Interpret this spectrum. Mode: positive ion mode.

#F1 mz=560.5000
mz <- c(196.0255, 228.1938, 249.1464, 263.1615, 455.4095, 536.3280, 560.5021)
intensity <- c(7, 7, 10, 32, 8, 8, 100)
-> Probably Cer 34:1;O2, C34H67NO3, as [M+Na]+. Another ion of the same compound would help confirm this. Estimated probability 0.73. Retention time: 403 s.
Fragment ions: m/z 560.5021 C34H67NNaO3+ precursor; m/z 263.1615 C14H24NaO3+; m/z 249.1464 C13H22NaO3+

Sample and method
Sample origin: Homo sapiens
Mass spectrometer: Q Exactive
Run details: extract: ethanol-water (9:1); method: C18 reverse phase, positive ESI, Q Exactive; material: oral cavity swab; time: day 5
